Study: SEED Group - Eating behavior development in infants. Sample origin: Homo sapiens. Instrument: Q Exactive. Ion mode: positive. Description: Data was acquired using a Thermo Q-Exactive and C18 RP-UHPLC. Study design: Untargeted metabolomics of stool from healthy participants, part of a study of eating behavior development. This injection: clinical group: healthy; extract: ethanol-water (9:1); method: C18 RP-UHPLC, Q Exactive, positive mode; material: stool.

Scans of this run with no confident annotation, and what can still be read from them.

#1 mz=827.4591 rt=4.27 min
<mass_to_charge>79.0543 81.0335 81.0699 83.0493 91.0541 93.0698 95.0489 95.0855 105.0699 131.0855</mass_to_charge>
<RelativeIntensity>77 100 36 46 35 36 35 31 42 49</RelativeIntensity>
<ann>"C6H7+" "C5H5O+" "C6H9+" "C5H7O+" "C7H7+" "C7H9+" "C6H7O+" "C7H11+" "C8H9+" "C10H11+"</ann>
Ion C37H72NaO18+, likely [M+Na]+ of C37H72O18; structure open. This ion alone may not settle the call. Estimated probability 0.88.

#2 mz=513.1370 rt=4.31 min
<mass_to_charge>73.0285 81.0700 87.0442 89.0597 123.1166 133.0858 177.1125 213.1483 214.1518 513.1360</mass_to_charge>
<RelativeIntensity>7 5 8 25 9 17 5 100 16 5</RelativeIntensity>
Small ions: 123.1166 C9H15+, 89.0597 C4H9O2+, 87.0442 C4H7O2+, 73.0285 C3H5O2+. Candidate ion formulas, none certain: C26H25O11+ (score 0.33, explains 90%). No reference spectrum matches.

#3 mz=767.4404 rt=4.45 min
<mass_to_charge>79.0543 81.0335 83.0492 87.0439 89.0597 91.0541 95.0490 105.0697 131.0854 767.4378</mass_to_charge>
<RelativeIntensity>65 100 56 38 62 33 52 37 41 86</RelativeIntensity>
Small ions: 131.0854 C10H11+, 105.0697 C8H9+, 91.0541 C7H7+, 89.0597 C4H9O2+, 87.0439 C4H7O2+, 83.0492 C5H7O+, 79.0543 C6H7+. No formula scored well. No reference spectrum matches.

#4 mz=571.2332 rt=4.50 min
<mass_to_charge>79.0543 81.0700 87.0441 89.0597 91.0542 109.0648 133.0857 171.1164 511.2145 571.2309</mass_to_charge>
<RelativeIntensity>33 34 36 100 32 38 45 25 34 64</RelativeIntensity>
Mass differences fit C2H4O2 to 511.2145. Small ions: 171.1164 C13H15+, 91.0542 C7H7+, 89.0597 C4H9O2+, 87.0441 C4H7O2+, 81.0700 C6H9+, 79.0543 C6H7+. Candidate ion formulas, none certain: C22H39N2O15+ (score 0.41, explains 96%). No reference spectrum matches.

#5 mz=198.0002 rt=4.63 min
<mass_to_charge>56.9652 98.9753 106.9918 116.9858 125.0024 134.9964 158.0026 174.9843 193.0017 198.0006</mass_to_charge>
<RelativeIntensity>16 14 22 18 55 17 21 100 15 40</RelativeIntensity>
Probably not a sample metabolite as such: calcium adduct ion, CaC5H8N3OS+. Estimated probability 0.56.

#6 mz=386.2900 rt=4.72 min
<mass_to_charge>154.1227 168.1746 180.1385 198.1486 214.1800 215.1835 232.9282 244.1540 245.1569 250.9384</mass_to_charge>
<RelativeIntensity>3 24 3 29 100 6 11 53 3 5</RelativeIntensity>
<ann>"" "C11H22N+" "" "C11H20NO2+" "C12H24NO2+" "" "" "C12H22NO4+" "" ""</ann>
Tentative composition C21H40NO5+. Estimated probability 0.70.

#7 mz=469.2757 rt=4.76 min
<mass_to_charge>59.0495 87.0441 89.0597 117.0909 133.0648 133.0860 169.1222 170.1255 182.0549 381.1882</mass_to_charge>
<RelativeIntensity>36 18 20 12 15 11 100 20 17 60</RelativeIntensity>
Small ions: 89.0597 C4H9O2+, 87.0441 C4H7O2+, 59.0495 C3H7O+. Candidate ion formulas, none certain: C23H42NaO8+ (score 0.22, explains 88%). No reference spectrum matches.

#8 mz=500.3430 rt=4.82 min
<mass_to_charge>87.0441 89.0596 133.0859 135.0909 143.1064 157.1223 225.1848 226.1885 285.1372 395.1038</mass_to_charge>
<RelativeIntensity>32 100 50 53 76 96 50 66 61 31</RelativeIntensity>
<ann>"C4H7O2+" "C4H9O2+ from *CCOCCO" "" "" "C8H15O2+ from *COC(=O)CCCCCC" "C9H17O2+ from *CCOC(=O)CCCCCC" "C14H25O2+" "" "" ""</ann>
Likely CCCCCCC(=O)OCCOCCOCCOCCOCCOCCOCCOCCO (C23H46O10, [M+NH4]+). Estimated probability 0.71.
Structure candidates for C23H46O10 [M+NH4]+, most likely first: CCCCCCC(=O)OCCOCCOCCOCCOCCOCCOCCOCCO, p=0.71; something else, p=0.29

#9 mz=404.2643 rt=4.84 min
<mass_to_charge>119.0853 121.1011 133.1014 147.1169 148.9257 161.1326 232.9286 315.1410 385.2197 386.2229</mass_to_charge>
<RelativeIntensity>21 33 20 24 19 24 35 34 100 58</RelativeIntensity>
Tentative composition C20H38NO7+.

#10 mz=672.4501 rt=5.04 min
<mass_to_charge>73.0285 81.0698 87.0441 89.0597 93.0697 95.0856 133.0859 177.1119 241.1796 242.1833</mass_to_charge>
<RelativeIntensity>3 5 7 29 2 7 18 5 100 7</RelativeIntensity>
<ann>"" "C6H9+" "C4H7O2+" "C4H9O2+" "" "C7H11+" "" "C8H17O4+" "C14H25O3+" ""</ann>
Ion C32H66NO13+, likely [M+NH4]+ of C32H62O13; structure open. Estimated probability 0.86.

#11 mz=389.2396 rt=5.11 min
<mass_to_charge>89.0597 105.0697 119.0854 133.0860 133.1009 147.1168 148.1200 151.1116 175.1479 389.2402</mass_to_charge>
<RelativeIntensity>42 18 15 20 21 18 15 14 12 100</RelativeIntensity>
Small ions: 147.1168 C11H15+, 119.0854 C9H11+, 105.0697 C8H9+, 89.0597 C4H9O2+. Candidate ion formulas, none certain: C17H33N4O6+ (score 0.28, explains 97%). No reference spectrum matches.

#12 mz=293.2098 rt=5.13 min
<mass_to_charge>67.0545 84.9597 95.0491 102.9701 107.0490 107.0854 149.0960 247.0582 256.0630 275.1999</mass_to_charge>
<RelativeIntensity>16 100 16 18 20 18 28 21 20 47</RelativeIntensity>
<ann>"C5H7+" "" "C6H7O+" "" "C7H7O+" "C8H11+" "C10H13O+" "" "" "C18H27O2+ (loss of H2O)"</ann>
Ion C18H29O3+, likely [M+H]+ of C18H28O3; structure open. Estimated probability 0.75.
Structure candidates for C18H28O3 [M+H]+, most likely first: 10-OPDA, CCC=CCC1C=CC(=O)C1CCCCCCCC(=O)O, p=0.07; 8-[5-[(E)-hex-1-enyl]furan-2-yl]octanoic acid, CCCCC=Cc1ccc(CCCCCCCC(=O)O)o1, p=0.05; FA 18:4+1O, CCC=CCC1C(=O)C=CC1CCCCCCCC(=O)O, p=0.04; something else, p=0.84

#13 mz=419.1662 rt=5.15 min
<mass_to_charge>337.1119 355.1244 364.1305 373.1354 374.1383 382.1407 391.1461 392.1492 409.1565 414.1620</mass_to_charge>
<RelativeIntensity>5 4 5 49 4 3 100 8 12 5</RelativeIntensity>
Candidate ion formulas, none certain: C20H25FN4O3P+ (score 0.82, explains 63%). If right, neutral C20H24FN4O3P, [M+H]+. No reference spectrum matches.

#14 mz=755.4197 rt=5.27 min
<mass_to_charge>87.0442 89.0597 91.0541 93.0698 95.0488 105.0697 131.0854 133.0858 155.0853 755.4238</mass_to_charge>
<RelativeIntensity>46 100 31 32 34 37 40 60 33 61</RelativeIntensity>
Candidate ion formulas, none certain: C39H63O14+ (score 0.54, explains 96%). If right, neutral C39H62O14, [M+H]+. Assuming C39H63O14+: fragment formulas: 155.0853 C12H11+, 131.0854 C10H11+, 105.0697 C8H9+, 95.0488 C6H7O+, 93.0698 C7H9+, 91.0541 C7H7+, 89.0597 C4H9O2+, 87.0442 C4H7O2+. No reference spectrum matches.

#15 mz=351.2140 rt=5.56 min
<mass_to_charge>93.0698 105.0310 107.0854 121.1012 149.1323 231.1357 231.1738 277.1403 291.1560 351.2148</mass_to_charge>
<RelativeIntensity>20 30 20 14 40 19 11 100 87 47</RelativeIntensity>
Tentative composition C20H31O5+. The call may need more than this one scan.

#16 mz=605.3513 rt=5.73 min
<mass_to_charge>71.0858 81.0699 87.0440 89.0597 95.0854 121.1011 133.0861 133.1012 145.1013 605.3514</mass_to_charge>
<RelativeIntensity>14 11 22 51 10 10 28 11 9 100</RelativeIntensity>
<ann>"C5H11+" "C6H9+" "C4H7O2+" "C4H9O2+" "C7H11+" "C9H13+" "" "" "C11H13+" "C28H54NaO12+ (precursor)"</ann>
Ion C28H54NaO12+, likely [M+Na]+ of C28H54O12; structure open. This ion alone may not settle the call. Estimated probability 0.82.

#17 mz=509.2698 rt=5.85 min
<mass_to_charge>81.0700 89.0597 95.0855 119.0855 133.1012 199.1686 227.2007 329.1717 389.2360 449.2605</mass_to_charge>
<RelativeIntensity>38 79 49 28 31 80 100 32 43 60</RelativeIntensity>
Small ions: 119.0855 C9H11+, 95.0855 C7H11+, 89.0597 C4H9O2+, 81.0700 C6H9+. Candidate ion formulas, none certain: C22H41N2O11+ (score 0.19, explains 94%). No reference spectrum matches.

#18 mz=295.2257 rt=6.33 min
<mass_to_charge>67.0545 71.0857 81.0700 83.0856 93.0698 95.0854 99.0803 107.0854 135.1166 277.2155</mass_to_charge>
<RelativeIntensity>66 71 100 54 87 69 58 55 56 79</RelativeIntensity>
<ann>"C5H7+" "C5H11+" "C6H9+" "C6H11+" "C7H9+" "C7H11+" "C6H11O+" "C8H11+" "C10H15+" "C18H29O2+ (loss of H2O)"</ann>
Ion C18H31O3+, likely [M+H]+ of C18H30O3; structure open. Class: Fatty Acyls. Estimated probability 0.95.

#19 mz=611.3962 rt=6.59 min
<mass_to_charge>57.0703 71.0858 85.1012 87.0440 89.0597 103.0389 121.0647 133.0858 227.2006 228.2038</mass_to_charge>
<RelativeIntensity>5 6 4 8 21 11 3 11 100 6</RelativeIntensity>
<ann>"C4H9+" "C5H11+" "C6H13+" "C4H7O2+" "C4H9O2+" "C4H7O3+" "" "" "C14H27O2+" ""</ann>
Tentatively CCCCCCCCCCCC(=O)OCCOCCOCCOCCOCCOCCOCCOCCOCC(=O)O or a related isomer (C30H58O12, [M+H]+). Estimated probability 0.66.
Structure candidates for C30H58O12 [M+H]+, most likely first: CCCCCCCCCCCC(=O)OCCOCCOCCOCCOCCOCCOCCOCCOCC(=O)O, p=0.66; something else, p=0.34

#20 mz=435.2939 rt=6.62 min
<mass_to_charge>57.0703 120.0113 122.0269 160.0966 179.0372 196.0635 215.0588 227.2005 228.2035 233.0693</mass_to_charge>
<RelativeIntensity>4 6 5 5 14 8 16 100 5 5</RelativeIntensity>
<ann>"C4H9+" "" "" "" "" "" "" "C14H27O2+" "" ""</ann>
Tentatively CCCCCCCCCCCC(=O)OCCOCCOCCOCCOCC(=O)O or a related isomer (C22H42O8, [M+H]+). Estimated probability 0.58.
Structure candidates for C22H42O8 [M+H]+, most likely first: CCCCCCCCCCCC(=O)OCCOCCOCCOCCOCC(=O)O, p=0.58; something else, p=0.42

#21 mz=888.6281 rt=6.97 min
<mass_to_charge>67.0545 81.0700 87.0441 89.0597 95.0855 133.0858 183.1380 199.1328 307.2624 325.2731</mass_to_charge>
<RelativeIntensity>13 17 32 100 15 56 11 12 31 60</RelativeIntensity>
Small ions: 95.0855 C7H11+, 89.0597 C4H9O2+, 87.0441 C4H7O2+, 81.0700 C6H9+, 67.0545 C5H7+. No formula scored well. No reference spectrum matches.

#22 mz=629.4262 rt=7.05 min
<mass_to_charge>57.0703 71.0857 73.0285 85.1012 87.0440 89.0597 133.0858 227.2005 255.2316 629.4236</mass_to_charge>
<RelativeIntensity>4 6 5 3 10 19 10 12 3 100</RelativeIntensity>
<ann>"C4H9+" "C5H11+" "C3H5O2+" "C6H13+" "C4H7O2+" "C4H9O2+" "" "C14H27O2+" "C16H31O2+" "C32H62NaO10+ (precursor)"</ann>
Ion C32H62NaO10+, likely [M+Na]+ of C32H62O10; structure open. This ion alone may not settle the call. Estimated probability 0.76.

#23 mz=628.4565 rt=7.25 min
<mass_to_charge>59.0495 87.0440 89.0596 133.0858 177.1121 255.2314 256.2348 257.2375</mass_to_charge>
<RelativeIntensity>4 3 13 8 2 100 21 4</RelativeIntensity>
Small ions: 89.0596 C4H9O2+. Candidate ion formulas, none certain: C38H62NO6+ (score 0.50, explains 77%). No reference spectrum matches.

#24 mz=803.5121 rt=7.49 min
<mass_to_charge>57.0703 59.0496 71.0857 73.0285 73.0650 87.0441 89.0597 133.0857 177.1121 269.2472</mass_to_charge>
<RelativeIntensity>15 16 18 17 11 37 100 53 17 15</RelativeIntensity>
<ann>"C4H9+" "C3H7O+" "C5H11+" "C3H5O2+" "C4H9O+" "C4H7O2+" "C4H9O2+" "" "C8H17O4+" "C17H33O2+"</ann>
Ion C40H76NaO14+, likely [M+Na]+ of C40H76O14; structure open. This ion alone may not settle the call. Estimated probability 0.78.

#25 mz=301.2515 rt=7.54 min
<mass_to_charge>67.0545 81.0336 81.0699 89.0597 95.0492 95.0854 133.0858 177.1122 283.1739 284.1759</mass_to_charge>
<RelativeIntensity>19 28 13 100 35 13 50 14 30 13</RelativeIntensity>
Ion formula C21H33O+; adduct and structure open. A better scan would help confirm this. Much of the strong signal is not assigned to this ion.

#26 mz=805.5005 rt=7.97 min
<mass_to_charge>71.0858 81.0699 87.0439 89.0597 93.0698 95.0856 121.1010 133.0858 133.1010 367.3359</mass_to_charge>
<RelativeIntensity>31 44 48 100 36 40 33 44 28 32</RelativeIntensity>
Small ions: 121.1010 C9H13+, 95.0856 C7H11+, 93.0698 C7H9+, 89.0597 C4H9O2+, 87.0439 C4H7O2+, 81.0699 C6H9+, 71.0858 C5H11+. No formula scored well. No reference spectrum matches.

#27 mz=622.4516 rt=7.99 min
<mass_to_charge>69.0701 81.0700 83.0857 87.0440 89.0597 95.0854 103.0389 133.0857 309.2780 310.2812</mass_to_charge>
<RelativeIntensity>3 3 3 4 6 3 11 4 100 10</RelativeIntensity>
<ann>"" "" "" "" "C4H9O2+" "" "C4H7O3+" "" "C20H37O2+" ""</ann>
Tentatively Tween 80, CCCCCCCCC=CCCCCCCCC(=O)OCCOCC(OCCO)C1OCC(OCCO)C1OCCO or a related isomer (C32H60O10, [M+NH4]+). Estimated probability 0.56.
Structure candidates for C32H60O10 [M+NH4]+, most likely first: Tween 80, CCCCCCCCC=CCCCCCCCC(=O)OCCOCC(OCCO)C1OCC(OCCO)C1OCCO, p=0.18; something else, p=0.82

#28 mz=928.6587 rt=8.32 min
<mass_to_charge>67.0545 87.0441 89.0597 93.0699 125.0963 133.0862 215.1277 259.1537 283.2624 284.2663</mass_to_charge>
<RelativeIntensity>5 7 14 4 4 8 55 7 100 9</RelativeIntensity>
Small ions: 89.0597 C4H9O2+, 87.0441 C4H7O2+. No formula scored well. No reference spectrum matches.
